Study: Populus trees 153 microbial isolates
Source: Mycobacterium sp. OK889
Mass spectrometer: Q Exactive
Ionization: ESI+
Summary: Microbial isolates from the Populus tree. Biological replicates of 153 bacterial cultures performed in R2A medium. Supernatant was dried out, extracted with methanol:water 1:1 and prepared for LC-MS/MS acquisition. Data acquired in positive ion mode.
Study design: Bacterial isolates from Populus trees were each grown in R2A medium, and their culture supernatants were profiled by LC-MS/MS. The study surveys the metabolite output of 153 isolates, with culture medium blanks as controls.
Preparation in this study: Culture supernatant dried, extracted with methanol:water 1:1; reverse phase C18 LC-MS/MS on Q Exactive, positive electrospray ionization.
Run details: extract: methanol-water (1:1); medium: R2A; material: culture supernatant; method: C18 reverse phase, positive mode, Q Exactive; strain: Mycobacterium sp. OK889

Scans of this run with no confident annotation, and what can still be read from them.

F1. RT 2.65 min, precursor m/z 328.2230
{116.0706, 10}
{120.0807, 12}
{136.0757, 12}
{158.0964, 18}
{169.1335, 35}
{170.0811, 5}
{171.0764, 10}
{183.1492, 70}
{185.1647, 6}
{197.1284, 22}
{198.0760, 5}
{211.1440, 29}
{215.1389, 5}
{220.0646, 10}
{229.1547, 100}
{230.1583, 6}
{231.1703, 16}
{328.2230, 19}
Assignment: Main product ions: 229.1547 C11H21N2O3+, 211.1440 C11H19N2O2+, 197.1284 C10H17N2O2+, 183.1492 C10H19N2O+, 169.1335 C9H17N2O+, 158.0964 C11H12N+. Ion C16H30N3O4+, likely [M+H]+ of C16H29N3O4; structure open. Class: Carboxylic acids and derivatives.
Structure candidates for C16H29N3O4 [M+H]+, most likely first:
Diprotin B, CC(C)CC(NC(=O)C1CCCN1C(=O)C(N)C(C)C)C(=O)O, p=0.19
CCC(C)C(NC(=O)C1CCCN1C(=O)C(N)C(C)C)C(=O)O, p=0.09
other, p=0.72

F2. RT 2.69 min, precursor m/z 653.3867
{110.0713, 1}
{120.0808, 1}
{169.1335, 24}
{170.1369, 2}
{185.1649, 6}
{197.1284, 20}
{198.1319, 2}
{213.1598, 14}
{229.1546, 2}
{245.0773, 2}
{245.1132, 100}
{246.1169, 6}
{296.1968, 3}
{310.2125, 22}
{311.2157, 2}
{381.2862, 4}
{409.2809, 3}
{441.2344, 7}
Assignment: Fragment formulas: 245.1132 C10H17N2O5+, 169.1335 C9H17N2O+. Tentatively CC(C)CC(NC(=O)C(N)C(C)C)C(=O)N1CCCC1C(=O)NC(C(=O)N1CCCC1C(=O)NC(CCC(=O)O)C(=O)O)C(C)C or a related isomer (C31H52N6O9, [M+H]+).
Structure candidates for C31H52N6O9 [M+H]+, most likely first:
CC(C)CC(NC(=O)C(N)C(C)C)C(=O)N1CCCC1C(=O)NC(C(=O)N1CCCC1C(=O)NC(CCC(=O)O)C(=O)O)C(C)C, p=0.57
other, p=0.43

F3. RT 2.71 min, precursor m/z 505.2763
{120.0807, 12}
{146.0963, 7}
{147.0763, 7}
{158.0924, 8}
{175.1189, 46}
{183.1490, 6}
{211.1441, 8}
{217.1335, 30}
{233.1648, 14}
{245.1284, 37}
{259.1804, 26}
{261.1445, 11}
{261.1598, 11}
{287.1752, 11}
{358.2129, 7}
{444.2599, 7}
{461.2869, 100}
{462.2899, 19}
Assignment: Mass differences fit CO2 to 461.2869. Fragment formulas: 461.2869 C23H37N6O4+, 245.1284 C14H17N2O2+, 217.1335 C13H17N2O+, 175.1189 C6H15N4O2+. Best ion formula, uncertain: C24H37N6O6+.

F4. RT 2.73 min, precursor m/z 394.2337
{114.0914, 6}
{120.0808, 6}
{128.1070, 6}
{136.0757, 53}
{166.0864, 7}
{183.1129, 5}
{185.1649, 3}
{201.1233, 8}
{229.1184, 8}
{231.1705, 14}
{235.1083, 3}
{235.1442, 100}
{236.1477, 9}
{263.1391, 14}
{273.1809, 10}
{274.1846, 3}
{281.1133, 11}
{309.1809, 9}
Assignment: Main product ions: 263.1391 C14H19N2O3+, 235.1442 C13H19N2O2+. Tentatively Tyr-Val-Ile, CCC(C)C(NC(=O)C(NC(=O)C(N)Cc1ccc(O)cc1)C(C)C)C(=O)O or a related isomer (C20H31N3O5, [M+H]+).
Structure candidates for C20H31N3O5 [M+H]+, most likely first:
Tyr-Val-Leu, CC(C)CC(NC(=O)C(NC(=O)C(N)Cc1ccc(O)cc1)C(C)C)C(=O)O, p=0.11
Tyr-Val-Ile, CCC(C)C(NC(=O)C(NC(=O)C(N)Cc1ccc(O)cc1)C(C)C)C(=O)O, p=0.07
other, p=0.82

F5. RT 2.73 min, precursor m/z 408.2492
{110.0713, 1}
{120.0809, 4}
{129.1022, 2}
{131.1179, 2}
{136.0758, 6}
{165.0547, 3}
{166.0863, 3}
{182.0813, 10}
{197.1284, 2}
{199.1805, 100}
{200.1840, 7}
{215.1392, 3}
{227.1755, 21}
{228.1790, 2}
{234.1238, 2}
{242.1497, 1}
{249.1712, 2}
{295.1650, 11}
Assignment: Assigned ions: 227.1755 C12H23N2O2+, 199.1805 C11H23N2O+. Tentatively Ile-Leu-Tyr, CCC(C)C(N)C(=O)NC(CC(C)C)C(=O)NC(Cc1ccc(O)cc1)C(=O)O or a related isomer (C21H33N3O5, [M+H]+).

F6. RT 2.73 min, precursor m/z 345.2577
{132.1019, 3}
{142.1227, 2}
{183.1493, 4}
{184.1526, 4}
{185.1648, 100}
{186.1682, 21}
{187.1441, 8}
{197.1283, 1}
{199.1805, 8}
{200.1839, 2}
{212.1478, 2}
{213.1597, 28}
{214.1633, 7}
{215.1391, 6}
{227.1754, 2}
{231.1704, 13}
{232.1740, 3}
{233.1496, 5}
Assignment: Best ion formula, uncertain: C17H34N3O4+. What was isolated is the M+1 isotope of that ion.

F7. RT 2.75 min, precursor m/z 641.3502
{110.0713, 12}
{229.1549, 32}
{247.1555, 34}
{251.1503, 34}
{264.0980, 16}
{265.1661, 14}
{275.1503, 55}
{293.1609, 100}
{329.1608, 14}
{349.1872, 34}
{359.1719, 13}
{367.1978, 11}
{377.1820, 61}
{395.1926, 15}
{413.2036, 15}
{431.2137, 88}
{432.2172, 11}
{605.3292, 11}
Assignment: Mass differences fit 2 H2O to 605.3292. Ion C29H49N6O10+, likely [M+H]+ of C29H48N6O10; structure open. A better scan would help confirm this.

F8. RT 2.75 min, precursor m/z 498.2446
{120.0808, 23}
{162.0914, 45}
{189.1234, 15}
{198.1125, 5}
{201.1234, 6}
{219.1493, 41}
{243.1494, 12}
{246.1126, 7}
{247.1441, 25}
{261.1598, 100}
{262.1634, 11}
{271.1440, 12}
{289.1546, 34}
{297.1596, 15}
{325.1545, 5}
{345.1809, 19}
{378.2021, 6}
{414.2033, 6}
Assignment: Assigned ions: 289.1546 C16H21N2O3+, 261.1598 C15H21N2O2+, 219.1493 C13H19N2O+, 162.0914 C10H12NO+. Ion C23H36N3O9+, likely [M+H]+ of C23H35N3O9; structure open.

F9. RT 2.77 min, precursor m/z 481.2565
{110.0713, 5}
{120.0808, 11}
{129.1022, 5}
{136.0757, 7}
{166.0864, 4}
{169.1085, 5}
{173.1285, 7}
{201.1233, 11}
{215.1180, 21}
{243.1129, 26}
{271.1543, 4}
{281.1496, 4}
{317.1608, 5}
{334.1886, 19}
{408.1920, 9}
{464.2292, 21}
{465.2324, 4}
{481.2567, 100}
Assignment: Mass differences fit NH3 to 464.2292. Assigned ions: 243.1129 C14H15N2O2+, 215.1180 C13H15N2O+. Best ion formula, uncertain: C25H33N6O4+.

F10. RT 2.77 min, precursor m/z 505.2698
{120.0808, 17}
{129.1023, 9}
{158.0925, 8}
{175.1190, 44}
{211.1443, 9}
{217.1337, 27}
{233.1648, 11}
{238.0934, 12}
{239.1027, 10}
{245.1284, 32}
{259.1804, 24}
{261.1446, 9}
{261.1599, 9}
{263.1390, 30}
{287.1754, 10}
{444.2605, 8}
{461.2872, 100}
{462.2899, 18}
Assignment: Low-mass fragments fit 158.0925 C6H12N3O2+.

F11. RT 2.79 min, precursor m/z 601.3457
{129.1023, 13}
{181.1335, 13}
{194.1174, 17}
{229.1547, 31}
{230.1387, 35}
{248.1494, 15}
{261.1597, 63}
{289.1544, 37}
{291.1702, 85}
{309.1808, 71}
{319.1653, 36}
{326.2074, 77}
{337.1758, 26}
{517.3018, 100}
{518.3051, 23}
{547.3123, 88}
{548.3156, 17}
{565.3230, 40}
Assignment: Fragment formulas: 565.3230 C28H45N4O8+, 547.3123 C28H43N4O7+, 326.2074 C16H28N3O4+, 309.1808 C16H25N2O4+, 291.1702 C16H23N2O3+, 261.1597 C15H21N2O2+. Ion C28H49N4O10+, likely [M+H]+ of C28H48N4O10; structure open.

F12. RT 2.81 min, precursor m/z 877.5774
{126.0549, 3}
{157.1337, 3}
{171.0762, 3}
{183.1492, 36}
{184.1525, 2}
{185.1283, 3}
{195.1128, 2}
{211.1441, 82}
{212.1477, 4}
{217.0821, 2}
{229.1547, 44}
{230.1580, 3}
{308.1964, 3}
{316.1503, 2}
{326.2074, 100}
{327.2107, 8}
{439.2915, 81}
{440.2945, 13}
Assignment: Main product ions: 326.2074 C16H28N3O4+, 229.1547 C11H21N2O3+, 211.1441 C11H19N2O2+, 183.1492 C10H19N2O+. Best ion formula, uncertain: C44H77N8O10+.

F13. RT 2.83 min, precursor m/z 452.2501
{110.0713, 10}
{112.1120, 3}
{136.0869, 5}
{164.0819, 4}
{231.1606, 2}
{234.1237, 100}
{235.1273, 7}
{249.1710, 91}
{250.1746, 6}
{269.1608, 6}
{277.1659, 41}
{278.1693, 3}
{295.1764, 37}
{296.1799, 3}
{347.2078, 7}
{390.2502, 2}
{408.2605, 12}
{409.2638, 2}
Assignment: Mass differences fit CO2 to 408.2605, C8H13NO5 to 249.1710. Peaks explained: 408.2605 C20H34N5O4+, 347.2078 C18H27N4O3+, 295.1764 C14H23N4O3+, 249.1710 C13H21N4O+, 234.1237 C12H16N3O2+, 110.0713 C5H8N3+. Best ion formula, uncertain: C21H34N5O6+.

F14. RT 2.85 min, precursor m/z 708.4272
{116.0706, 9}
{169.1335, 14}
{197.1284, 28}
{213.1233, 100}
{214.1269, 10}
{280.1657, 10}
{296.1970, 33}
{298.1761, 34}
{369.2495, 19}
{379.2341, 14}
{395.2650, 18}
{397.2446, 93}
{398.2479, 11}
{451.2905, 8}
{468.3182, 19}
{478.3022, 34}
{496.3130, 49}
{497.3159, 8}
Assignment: [M+H]+ of C34H57N7O9; probably CC(C)C(NC(=O)C(NC(=O)C1CCCN1C(=O)C(N)C(C)O)C(C)C)C(=O)NC(C(=O)N1CCCC1C(=O)N1CCCC1C(=O)O)C(C)C or a near isomer. Class: Polypeptides.
Structure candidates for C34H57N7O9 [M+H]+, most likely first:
CC(C)C(NC(=O)C(NC(=O)C1CCCN1C(=O)C(N)C(C)O)C(C)C)C(=O)NC(C(=O)N1CCCC1C(=O)N1CCCC1C(=O)O)C(C)C, p=0.80
other, p=0.20

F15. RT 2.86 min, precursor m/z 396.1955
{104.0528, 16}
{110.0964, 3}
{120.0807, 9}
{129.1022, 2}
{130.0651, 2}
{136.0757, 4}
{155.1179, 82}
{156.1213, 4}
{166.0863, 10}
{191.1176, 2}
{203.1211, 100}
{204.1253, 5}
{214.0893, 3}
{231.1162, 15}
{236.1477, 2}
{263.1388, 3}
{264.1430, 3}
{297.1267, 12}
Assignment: Peaks explained: 297.1267 C14H21N2O3S+, 203.1211 C9H19N2OS+, 166.0863 C9H12NO2+, 155.1179 C8H15N2O+, 104.0528 C4H10NS+. [M+H]+ of C19H29N3O4S; probably Val-Met-Phe, CSCCC(NC(=O)C(N)C(C)C)C(=O)NC(Cc1ccccc1)C(=O)O or a near isomer. Class: Polypeptides.
Structure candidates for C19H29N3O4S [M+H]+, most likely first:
Val-Met-Phe, CSCCC(NC(=O)C(N)C(C)C)C(=O)NC(Cc1ccccc1)C(=O)O, p=0.72
Met-Val-Phe, CSCCC(N)C(=O)NC(C(=O)NC(Cc1ccccc1)C(=O)O)C(C)C, p=0.04
other, p=0.24

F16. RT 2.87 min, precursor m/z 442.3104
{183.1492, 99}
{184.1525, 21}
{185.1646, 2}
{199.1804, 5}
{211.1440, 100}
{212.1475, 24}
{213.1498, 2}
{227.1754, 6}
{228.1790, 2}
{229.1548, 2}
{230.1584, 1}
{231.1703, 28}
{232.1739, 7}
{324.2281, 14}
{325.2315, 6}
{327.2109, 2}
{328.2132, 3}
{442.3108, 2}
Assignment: Tentative formulas, best first: C23H44N3O3S+ 0.20.

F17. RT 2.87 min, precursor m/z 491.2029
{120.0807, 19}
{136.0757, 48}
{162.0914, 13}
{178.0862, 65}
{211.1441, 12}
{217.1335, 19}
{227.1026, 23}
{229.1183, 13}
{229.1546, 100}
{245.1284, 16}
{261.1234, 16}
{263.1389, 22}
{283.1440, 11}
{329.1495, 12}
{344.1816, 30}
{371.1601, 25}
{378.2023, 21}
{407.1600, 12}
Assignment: Mass differences fit C6H10O5 to 329.1495. Fragment formulas: 229.1546 C11H21N2O3+, 178.0862 C10H12NO2+. Ion C24H31N2O9+, likely [M+H]+ of C24H30N2O9; structure open.

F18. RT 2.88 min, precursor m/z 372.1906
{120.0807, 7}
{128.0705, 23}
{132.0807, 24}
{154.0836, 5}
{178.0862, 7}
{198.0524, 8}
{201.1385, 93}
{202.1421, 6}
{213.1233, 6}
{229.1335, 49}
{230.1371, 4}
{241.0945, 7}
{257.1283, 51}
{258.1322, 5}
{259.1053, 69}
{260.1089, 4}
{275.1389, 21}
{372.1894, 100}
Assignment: Low-mass fragments fit 132.0807 C9H10N+, 128.0705 C6H10NO2+.

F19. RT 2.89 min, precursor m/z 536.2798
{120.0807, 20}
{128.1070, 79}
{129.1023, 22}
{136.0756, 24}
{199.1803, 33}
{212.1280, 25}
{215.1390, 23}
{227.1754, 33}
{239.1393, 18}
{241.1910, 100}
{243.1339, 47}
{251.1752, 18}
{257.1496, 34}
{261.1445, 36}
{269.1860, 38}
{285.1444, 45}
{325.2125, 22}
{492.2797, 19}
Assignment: Best ion formula, uncertain: C23H42N3O11+. A better scan would help confirm this.

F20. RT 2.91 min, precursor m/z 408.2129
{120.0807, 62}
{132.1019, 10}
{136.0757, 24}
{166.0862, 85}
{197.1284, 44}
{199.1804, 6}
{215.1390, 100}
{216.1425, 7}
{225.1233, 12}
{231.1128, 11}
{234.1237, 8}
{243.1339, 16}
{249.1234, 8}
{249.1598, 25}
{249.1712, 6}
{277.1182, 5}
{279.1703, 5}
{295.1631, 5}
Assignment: Fragments: 249.1598 C14H21N2O2+, 243.1339 C11H19N2O4+, 225.1233 C11H17N2O3+, 215.1390 C10H19N2O3+, 197.1284 C10H17N2O2+, 166.0862 C9H12NO2+. Tentatively Glu-Leu-Phe, CC(C)CC(NC(=O)C(N)CCC(=O)O)C(=O)NC(Cc1ccccc1)C(=O)O or a related isomer (C20H29N3O6, [M+H]+). Class: Polypeptides.
Structure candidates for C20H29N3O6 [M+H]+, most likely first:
Glu-Leu-Phe, CC(C)CC(NC(=O)C(N)CCC(=O)O)C(=O)NC(Cc1ccccc1)C(=O)O, p=0.27
other, p=0.73

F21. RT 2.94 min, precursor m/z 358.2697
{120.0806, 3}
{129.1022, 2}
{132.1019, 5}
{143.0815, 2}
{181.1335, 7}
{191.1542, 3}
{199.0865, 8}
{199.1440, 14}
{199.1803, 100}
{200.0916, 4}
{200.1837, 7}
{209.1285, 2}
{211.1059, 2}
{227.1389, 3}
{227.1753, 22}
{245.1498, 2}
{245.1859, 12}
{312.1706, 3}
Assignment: Fragment formulas: 245.1859 C12H25N2O3+, 227.1753 C12H23N2O2+, 199.1803 C11H23N2O+, 199.1440 C10H19N2O2+. Ion C18H36N3O4+, likely [M+H]+ of C18H35N3O4; structure open.
Structure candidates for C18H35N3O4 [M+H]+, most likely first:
Leu-leu-leu, CC(C)CC(N)C(=O)NC(CC(C)C)C(=O)NC(CC(C)C)C(=O)O, p=0.17
Ile-Ile-Ile, CCC(C)C(N)C(=O)NC(C(=O)NC(C(=O)O)C(C)CC)C(C)CC, p=0.03
other, p=0.80

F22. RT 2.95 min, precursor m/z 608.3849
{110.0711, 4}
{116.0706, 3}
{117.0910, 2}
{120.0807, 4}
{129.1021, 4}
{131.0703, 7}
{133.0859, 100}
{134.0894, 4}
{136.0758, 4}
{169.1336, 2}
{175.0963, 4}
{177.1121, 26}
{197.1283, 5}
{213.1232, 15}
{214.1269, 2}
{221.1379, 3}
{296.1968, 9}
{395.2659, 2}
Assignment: [M+NH4]+ of C26H54O14, probably HO-PEG13-OH, OCCOCCOCCOCCOCCOCCOCCOCCOCCOCCOCCOCCOCCO. Class: Organooxygen compounds.
Structure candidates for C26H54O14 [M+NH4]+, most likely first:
HO-PEG13-OH, OCCOCCOCCOCCOCCOCCOCCOCCOCCOCCOCCOCCOCCO, p=0.88
other, p=0.12

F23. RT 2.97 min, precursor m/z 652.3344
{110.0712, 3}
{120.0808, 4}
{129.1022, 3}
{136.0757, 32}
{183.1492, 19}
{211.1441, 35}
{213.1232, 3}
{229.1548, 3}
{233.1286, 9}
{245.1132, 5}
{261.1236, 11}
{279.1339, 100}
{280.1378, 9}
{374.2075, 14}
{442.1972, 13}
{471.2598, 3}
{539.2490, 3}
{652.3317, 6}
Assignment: Tentatively CC(C)CC(N)C(=O)N1CCCC1C(=O)NC(Cc1ccc(O)cc1)C(=O)N1CCCC1C(=O)NC(Cc1ccc(O)cc1)C(=O)O or a related isomer (C34H45N5O8, [M+H]+).
Structure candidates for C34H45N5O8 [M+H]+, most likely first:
CC(C)CC(N)C(=O)N1CCCC1C(=O)NC(Cc1ccc(O)cc1)C(=O)N1CCCC1C(=O)NC(Cc1ccc(O)cc1)C(=O)O, p=0.24
CCC(C)C(N)C(=O)N1CCCC1C(=O)NC(Cc1ccc(O)cc1)C(=O)N1CCCC1C(=O)NC(Cc1ccc(O)cc1)C(=O)O (in silico), p=0.04
other, p=0.72

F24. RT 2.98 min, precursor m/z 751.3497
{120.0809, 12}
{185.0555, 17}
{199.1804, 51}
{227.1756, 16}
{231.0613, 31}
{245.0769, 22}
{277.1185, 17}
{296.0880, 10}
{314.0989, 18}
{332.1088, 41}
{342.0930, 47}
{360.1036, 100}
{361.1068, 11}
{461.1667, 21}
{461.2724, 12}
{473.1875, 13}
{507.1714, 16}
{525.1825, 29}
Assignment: Peaks explained: 525.1825 C22H29N4O11+, 332.1088 C12H18N3O8+, 314.0989 C12H16N3O7+, 245.0769 C9H13N2O6+, 231.0613 C8H11N2O6+, 199.1804 C11H23N2O+. Ion C34H51N6O13+, likely [M+H]+ of C34H50N6O13; structure open. Class: Carboxylic acids and derivatives.

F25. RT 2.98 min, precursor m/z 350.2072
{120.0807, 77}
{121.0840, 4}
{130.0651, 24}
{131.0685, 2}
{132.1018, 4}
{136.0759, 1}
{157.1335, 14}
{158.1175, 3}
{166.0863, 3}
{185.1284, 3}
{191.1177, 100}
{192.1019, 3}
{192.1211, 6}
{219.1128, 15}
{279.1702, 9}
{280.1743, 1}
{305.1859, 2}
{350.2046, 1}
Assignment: Main product ions: 191.1177 C11H15N2O+, 130.0651 C9H8N+. Tentatively Ala-Phe-Ile, CCC(C)C(NC(=O)C(Cc1ccccc1)NC(=O)C(C)N)C(=O)O or a related isomer (C18H27N3O4, [M+H]+).
Structure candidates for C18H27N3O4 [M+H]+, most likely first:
Ala-Phe-Leu, CC(C)CC(NC(=O)C(Cc1ccccc1)NC(=O)C(C)N)C(=O)O, p=0.16
Ala-Phe-Ile, CCC(C)C(NC(=O)C(Cc1ccccc1)NC(=O)C(C)N)C(=O)O, p=0.12
other, p=0.72
